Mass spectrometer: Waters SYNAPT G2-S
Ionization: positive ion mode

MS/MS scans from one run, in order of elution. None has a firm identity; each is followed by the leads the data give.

{"spectrum": 1, "pepmass": 208.1694, "rtS": 338, "ce": 15, "mzs": [118.061,123.091,138.984,148.075,149.005,149.100,162.088,162.092,167.084,176.104,176.110,177.112,177.117,178.120,178.126,179.121,192.139,193.139,193.147,193.168,194.147,208.169], "intensities": [4,5,4,8,7,5,8,19,4,12,19,6,6,29,17,8,90,14,52,6,5,100], "ion": ["","","","","","","","","","","","","","","","","C12H18NO+ (CH4 lost)","","C12H19NO+•","","","C13H22NO+ (precursor)"]}
Result: Best ion formula, uncertain: C13H22NO+. This scan alone may not settle the call. Confidence 0.81.

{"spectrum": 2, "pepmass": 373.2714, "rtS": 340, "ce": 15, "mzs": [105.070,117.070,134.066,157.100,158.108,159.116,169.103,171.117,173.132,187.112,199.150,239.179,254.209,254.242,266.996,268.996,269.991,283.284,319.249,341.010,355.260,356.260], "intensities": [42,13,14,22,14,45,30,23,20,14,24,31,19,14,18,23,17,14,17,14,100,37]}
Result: Composition C24H37O3+; not identified further.

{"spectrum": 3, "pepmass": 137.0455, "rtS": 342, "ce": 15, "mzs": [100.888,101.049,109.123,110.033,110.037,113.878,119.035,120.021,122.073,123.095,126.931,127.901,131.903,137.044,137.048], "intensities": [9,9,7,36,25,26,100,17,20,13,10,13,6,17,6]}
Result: C5H5N4O+; most likely C5H4N4O as [M+H]+. No structure assigned.

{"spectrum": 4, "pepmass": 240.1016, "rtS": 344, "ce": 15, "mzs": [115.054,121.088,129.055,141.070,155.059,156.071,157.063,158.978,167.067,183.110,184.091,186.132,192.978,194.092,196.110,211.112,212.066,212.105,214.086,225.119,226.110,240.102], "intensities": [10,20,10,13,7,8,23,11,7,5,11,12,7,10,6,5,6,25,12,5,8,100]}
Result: Composition C15H14NO2+; not identified further. This scan alone may not settle the call. The spectrum may be mixed.

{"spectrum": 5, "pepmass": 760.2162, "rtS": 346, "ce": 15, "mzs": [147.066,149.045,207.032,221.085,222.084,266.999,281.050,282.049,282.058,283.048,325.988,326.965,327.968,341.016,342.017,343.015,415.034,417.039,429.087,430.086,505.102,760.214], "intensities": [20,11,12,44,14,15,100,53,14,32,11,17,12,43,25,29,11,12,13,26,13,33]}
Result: Reads as siloxane background ion. Confidence 0.95.

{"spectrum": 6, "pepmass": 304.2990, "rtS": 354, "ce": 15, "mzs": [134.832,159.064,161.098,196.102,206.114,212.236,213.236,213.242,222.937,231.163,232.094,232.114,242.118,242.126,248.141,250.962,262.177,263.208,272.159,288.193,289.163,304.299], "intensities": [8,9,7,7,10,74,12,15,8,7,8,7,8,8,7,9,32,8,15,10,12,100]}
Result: Tentatively Benzododecinium, CCCCCCCCCCCC[N+](C)(C)Cc1ccccc1 or a related isomer (C21H38N, [M]+).

{"spectrum": 7, "pepmass": 208.1694, "rtS": 355, "ce": 15, "mzs": [121.009,148.074,149.005,150.093,151.076,162.087,162.094,165.113,166.032,176.107,177.114,178.123,179.126,179.153,190.027,192.139,193.139,193.145,193.172,194.145,194.152,208.170], "intensities": [4,3,8,3,8,3,10,4,9,20,4,39,11,4,4,52,14,53,3,4,6,100], "ion": ["","","","","","","","","","","","C11H16NO+ (C2H6 lost)","","","","C12H18NO+ (CH4 lost)","","C12H19NO+•","","","","C13H22NO+ (precursor)"]}
Result: Best ion formula, uncertain: C13H22NO+. This scan alone may not settle the call. Confidence 0.81.
Possible structures for C13H21NO [M+H]+ (probability): 3,6-ditert-butyl-1H-pyridin-2-one, CC(C)(C)c1ccc(C(C)(C)C)c(=O)[nH]1 0.14; none of these 0.86

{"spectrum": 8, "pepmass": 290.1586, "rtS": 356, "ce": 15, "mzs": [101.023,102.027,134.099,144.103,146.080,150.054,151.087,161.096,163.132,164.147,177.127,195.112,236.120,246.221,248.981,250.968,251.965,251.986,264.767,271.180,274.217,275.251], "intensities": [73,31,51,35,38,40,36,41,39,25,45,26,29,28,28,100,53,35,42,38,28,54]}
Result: Composition C13H24NO6+; not identified further. This scan alone may not settle the call. Some main peaks are unassigned, so the spectrum may be mixed.

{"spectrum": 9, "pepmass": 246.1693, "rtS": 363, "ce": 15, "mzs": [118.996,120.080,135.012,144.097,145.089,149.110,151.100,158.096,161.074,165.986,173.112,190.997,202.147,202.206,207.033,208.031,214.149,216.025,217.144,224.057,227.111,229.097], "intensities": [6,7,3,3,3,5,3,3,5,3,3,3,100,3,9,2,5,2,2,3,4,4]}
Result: Best ion formula, uncertain: C12H24NO4+. Some main peaks are unassigned, so the spectrum may be mixed.

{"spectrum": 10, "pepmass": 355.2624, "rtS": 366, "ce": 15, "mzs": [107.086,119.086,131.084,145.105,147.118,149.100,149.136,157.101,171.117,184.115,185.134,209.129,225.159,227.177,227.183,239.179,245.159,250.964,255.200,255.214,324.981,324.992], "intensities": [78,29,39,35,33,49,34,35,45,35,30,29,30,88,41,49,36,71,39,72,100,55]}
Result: Small ions: 171.117 C13H15+, 119.086 C9H11+, 107.086 C8H11+. Formula: undetermined. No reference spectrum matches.

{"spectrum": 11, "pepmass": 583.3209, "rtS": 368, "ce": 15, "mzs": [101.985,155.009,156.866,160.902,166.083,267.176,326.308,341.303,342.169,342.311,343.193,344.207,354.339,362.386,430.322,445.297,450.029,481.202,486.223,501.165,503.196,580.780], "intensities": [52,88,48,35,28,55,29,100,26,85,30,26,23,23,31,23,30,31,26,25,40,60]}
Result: Best ion formula, uncertain: C27H52O11P+. This scan alone may not settle the call.

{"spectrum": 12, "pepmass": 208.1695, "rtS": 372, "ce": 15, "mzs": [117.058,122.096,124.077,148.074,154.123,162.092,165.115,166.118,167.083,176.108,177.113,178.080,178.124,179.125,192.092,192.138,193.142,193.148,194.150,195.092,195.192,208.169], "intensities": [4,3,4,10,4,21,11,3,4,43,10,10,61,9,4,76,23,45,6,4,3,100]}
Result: Best ion formula, uncertain: C13H22NO+. This scan alone may not settle the call.

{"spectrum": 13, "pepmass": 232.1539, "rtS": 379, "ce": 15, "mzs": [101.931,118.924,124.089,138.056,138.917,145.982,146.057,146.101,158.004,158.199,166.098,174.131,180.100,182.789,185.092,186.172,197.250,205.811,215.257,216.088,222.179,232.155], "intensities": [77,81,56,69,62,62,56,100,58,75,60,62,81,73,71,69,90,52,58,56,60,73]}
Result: Best ion formula, uncertain: C11H22NO4+. This scan alone may not settle the call. Some main peaks are unassigned, so the spectrum may be mixed.

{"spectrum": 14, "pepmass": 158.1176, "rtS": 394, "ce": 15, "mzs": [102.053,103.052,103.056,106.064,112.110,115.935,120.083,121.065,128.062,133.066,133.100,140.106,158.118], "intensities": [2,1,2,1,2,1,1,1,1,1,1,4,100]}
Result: Best ion formula, uncertain: C8H16NO2+.

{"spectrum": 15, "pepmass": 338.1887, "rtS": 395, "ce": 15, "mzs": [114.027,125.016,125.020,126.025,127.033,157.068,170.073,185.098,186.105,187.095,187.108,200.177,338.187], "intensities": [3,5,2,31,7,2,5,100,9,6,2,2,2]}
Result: Tentative formulas, best first: C17H28N3O2S+ (score 0.37, explains 65%). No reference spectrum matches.

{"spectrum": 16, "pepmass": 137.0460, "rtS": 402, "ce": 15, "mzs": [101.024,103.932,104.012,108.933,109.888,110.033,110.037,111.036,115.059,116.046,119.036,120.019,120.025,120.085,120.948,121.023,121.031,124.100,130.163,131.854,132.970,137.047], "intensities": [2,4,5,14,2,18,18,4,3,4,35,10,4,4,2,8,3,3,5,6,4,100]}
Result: Tentatively Allopurinol, Oc1ncnc2n[nH]cc12 (C5H4N4O, [M+H]+).

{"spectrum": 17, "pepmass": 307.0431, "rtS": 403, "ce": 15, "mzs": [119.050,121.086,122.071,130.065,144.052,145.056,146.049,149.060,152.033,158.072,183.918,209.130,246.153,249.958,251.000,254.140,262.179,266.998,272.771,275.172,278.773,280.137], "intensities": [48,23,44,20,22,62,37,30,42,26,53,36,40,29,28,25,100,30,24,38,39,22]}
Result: Small ions: 121.086 C5H13O3+. Formula: undetermined. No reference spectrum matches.

{"spectrum": 18, "pepmass": 137.0459, "rtS": 420, "ce": 15, "mzs": [104.109,110.034,115.055,119.035,119.132,137.046], "intensities": [30,30,24,83,11,100], "ion": ["","C4H4N3O+ (HCN lost)","","C5H3N4+ (H2O lost)","","C5H5N4O+ (precursor)"]}
Result: C5H5N4O+; most likely C5H4N4O as [M+H]+. No structure assigned. Confidence 0.86.
Possible structures for C5H4N4O [M+H]+ (probability): Hypoxanthine, Oc1ncnc2nc[nH]c12 0.39; Allopurinol, Oc1ncnc2n[nH]cc12 0.14; 9-hydroxypurine, On1cnc2cncnc21 0.05; none of these 0.42

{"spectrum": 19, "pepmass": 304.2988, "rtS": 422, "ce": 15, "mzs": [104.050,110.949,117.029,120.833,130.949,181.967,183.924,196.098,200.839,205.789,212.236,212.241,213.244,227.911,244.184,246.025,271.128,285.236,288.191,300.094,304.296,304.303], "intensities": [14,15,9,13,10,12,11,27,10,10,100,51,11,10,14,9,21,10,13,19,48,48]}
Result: Best ion formula, uncertain: C21H38N+. Some main peaks are unassigned, so the spectrum may be mixed.

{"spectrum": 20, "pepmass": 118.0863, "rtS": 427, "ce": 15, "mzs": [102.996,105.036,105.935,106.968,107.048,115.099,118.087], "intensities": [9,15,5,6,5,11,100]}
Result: Best ion formula, uncertain: C5H12NO2+.

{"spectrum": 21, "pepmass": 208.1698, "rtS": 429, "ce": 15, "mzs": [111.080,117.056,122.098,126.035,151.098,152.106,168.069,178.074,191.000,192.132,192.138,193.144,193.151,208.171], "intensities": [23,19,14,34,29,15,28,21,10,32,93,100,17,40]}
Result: Best ion formula, uncertain: C13H22NO+. This scan alone may not settle the call. Some main peaks are unassigned, so the spectrum may be mixed. The spectrum may be mixed.

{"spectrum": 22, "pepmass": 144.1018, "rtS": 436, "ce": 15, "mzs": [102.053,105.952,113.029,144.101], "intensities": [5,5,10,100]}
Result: Best ion formula, uncertain: C7H14NO2+. This scan alone may not settle the call.
